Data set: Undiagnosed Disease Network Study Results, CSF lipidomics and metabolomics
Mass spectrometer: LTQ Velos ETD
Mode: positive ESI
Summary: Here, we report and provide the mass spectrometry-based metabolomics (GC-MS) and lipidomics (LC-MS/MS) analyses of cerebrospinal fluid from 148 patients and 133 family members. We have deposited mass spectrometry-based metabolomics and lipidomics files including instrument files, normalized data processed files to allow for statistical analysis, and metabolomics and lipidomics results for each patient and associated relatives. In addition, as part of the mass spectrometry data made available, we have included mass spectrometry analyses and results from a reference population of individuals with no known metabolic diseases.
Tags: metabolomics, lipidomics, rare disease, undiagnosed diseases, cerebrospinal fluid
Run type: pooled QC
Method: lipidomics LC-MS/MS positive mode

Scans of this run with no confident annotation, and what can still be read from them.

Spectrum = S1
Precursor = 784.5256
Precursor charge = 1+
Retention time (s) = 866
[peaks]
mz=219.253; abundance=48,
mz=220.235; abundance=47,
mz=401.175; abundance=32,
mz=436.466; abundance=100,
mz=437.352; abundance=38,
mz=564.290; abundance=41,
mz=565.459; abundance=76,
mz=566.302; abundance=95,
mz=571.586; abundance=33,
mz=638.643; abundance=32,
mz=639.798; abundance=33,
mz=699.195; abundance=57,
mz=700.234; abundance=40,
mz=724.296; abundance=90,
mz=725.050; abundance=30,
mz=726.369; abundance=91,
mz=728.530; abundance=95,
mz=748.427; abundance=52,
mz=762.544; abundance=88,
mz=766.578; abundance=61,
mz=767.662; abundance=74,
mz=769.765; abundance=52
Best ion formula, uncertain: C48H70N3O6+. This ion alone may not settle the call.

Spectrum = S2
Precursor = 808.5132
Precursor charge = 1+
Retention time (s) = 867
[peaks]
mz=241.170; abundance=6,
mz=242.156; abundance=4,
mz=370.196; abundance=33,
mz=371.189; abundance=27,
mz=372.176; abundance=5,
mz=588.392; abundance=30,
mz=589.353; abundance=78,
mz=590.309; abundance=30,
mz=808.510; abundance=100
Best ion formula, uncertain: C48H69N3NaO6+. What was isolated is the M+2 isotope of that ion.

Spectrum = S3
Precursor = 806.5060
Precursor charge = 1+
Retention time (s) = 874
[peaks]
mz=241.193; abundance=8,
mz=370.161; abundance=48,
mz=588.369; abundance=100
Ion C48H69N3NaO6+, likely [M+Na]+ of C48H69N3O6; structure open. This scan alone may not settle the call.
Peaks:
370.161: C19H25NNaO5+
588.369: C37H50NO5+
Chance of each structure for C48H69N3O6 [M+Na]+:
Irganox 3114, CC(C)(C)c1cc(Cn2c(=O)n(Cc3cc(C(C)(C)C)c(O)c(C(C)(C)C)c3)c(=O)n(Cc3cc(C(C)(C)C)c(O)c(C(C)(C)C)c3)c2=O)cc(C(C)(C)C)c1O 30%
other 70%
